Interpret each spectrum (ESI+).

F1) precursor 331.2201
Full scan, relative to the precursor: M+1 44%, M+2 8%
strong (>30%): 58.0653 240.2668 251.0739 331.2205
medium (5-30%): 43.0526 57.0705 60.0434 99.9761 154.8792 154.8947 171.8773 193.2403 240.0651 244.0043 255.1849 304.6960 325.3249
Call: By mass alone: 60.0434 C2H6NO+, 58.0653 C3H8N+, 57.0705 C4H9+, 43.0526 C3H7+. Retention time: 771 s. Collision energy 20.

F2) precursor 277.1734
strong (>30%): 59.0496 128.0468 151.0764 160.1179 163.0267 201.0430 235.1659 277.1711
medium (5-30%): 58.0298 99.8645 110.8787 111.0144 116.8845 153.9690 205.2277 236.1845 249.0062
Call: By mass alone: 59.0496 C3H7O+, 58.0298 C2H4NO+. Retention time: 772 s. Collision energy 20.

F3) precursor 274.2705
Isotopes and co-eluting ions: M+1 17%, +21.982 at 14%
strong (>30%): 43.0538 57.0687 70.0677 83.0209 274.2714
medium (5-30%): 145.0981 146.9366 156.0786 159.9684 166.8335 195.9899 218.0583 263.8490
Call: By mass alone: 57.0687 C4H9+, 43.0538 C3H7+. Retention time: 773 s. Collision energy 20.

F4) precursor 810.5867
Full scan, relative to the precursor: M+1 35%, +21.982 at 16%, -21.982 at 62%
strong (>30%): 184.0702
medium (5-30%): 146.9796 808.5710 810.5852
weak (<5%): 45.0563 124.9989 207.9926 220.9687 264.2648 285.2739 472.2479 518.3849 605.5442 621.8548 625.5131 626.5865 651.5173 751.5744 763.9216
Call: Ion C46H85NO8P+, likely [M+H]+ of C46H84NO8P; structure open. Class: Glycerophospholipids. This scan alone may not settle the call. Retention time: 772 s. Collision energy 20.
Annotated peaks: m/z 184.0702 C5H15NO4P+

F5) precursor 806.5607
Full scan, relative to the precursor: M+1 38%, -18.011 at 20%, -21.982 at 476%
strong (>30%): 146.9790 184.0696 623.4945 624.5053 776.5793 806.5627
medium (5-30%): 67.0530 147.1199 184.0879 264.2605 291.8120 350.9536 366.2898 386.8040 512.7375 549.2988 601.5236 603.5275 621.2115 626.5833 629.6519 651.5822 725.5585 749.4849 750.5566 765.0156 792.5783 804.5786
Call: Tentative composition C46H81NO8P+. This scan alone may not settle the call. Retention time: 770 s. Collision energy 20.

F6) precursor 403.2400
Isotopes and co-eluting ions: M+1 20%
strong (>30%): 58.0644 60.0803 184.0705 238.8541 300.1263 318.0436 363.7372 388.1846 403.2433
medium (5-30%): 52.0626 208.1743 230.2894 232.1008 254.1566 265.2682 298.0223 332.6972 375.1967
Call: By mass alone: 60.0803 C3H10N+, 58.0644 C3H8N+. Retention time: 770 s. Collision energy 20.

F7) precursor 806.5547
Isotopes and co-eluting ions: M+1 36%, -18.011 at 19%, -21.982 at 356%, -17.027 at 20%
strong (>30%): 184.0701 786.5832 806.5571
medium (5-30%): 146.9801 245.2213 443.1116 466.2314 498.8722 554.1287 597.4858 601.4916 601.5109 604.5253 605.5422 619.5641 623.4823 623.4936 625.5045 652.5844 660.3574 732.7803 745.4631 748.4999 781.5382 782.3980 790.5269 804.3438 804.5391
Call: Tentative composition C46H81NO8P+. This scan alone may not settle the call. Retention time: 771 s. Collision energy 20.

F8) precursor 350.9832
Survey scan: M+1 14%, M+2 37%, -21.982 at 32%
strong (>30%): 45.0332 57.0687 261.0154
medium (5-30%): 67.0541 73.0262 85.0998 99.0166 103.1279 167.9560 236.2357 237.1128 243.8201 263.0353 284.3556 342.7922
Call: By mass alone: 99.0166 C3H3N2O2+, 85.0998 C6H13+, 73.0262 C3H5O2+, 57.0687 C4H9+, 45.0332 C2H5O+. Retention time: 770 s. Collision energy 20.

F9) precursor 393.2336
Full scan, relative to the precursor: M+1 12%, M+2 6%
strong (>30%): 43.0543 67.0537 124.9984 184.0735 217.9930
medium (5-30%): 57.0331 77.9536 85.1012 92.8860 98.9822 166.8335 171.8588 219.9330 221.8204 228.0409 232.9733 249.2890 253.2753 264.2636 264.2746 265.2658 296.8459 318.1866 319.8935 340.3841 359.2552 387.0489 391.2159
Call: By mass alone: 85.1012 C6H13+, 57.0331 C3H5O+, 43.0543 C3H7+. Retention time: 772 s. Collision energy 20.

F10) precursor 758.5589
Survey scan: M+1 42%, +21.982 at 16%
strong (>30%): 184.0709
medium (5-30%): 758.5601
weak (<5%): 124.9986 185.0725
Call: Likely the lipid PC 34:2 (C42H80NO8P, [M+H]+). This scan alone may not settle the call. Retention time: 770 s. Collision energy 20.
Annotated peaks: m/z 184.0709 C5H15NO4P+ | m/z 758.5601 C42H81NO8P+ precursor

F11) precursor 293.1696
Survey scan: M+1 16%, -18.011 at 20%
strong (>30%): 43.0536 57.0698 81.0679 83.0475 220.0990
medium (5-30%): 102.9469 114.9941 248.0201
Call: Tentative formulas, best first: C12H25N2O6+ (65% of fragment height); C17H25O4+ (65% of fragment height). By mass alone: 57.0698 C4H9+, 43.0536 C3H7+. Retention time: 771 s. Collision energy 20.

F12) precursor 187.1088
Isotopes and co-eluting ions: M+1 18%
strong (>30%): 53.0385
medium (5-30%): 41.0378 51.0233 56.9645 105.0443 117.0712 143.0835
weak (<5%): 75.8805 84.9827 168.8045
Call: Ion C13H15O+, likely [M+H]+ of C13H14O; structure open. This scan alone may not settle the call. Retention time: 770 s. Collision energy 20.
Chance of each structure: 3-Hexenyl benzoate, CCC=CCCOC(=O)c1ccccc1 as [M+H-H2O]+ 0.05 | tetracyclo[6.2.1.13,6.02,7]dodeca-4,9-diene-4-carbaldehyde, O=CC1=CC2CC1C1C3C=CC(C3)C21 as [M+H]+ 0.05 | di(cyclohexa-2,4-dien-1-yl)methanone, O=C(C1C=CC=CC1)C1C=CC=CC1 as [M+H]+ 0.03 | something else 0.87
Annotated peaks: m/z 41.0378 C3H5+ | m/z 51.0233 C4H3+ | m/z 53.0385 C4H5+ | m/z 117.0712 C9H9+ (C4H6O lost) | m/z 143.0835 C11H11+ (C2H4O lost)

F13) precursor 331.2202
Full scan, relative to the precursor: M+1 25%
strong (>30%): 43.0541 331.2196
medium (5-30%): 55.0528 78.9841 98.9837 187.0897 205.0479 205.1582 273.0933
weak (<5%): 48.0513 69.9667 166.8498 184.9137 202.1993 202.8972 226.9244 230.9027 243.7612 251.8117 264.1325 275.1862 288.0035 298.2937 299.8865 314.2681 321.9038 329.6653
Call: By mass alone: 55.0528 C4H7+, 43.0541 C3H7+. Retention time: 769 s. Collision energy 20.

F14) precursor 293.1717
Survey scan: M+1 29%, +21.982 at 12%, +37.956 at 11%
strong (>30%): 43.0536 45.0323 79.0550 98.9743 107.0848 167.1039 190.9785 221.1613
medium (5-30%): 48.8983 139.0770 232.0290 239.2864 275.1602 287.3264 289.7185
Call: Tentative composition C17H25O4+. Another ion of the same compound would help confirm this. Retention time: 773 s. Collision energy 20.
Annotated peaks: m/z 43.0536 C3H7+ | m/z 45.0323 C2H5O+ | m/z 79.0550 C6H7+ | m/z 107.0848 C8H11+ | m/z 167.1039 C10H15O2+ | m/z 275.1602 C17H23O3+ (H2O lost)

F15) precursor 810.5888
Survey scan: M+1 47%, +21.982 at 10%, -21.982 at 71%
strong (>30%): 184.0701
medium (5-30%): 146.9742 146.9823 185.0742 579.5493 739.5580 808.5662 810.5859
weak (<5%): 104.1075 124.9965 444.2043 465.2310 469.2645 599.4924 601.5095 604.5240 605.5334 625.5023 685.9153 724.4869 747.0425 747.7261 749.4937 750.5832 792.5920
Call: Ion formula C46H85NO8P+; adduct and structure open. Class: Glycerophospholipids. This scan alone may not settle the call. Retention time: 770 s. Collision energy 20.
Annotated peaks: m/z 146.9823 C4H4O4P+ | m/z 579.5493 C41H71O+ | m/z 739.5580 C43H80O7P+ (C3H5NO lost)

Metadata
Source: Homo sapiens
Acquired on: Bruker TIMS tof MS
Extract: FASP filtrate
Material: urine
Run details: sample source: Urine; factor: Metabolite peak Area
Dataset: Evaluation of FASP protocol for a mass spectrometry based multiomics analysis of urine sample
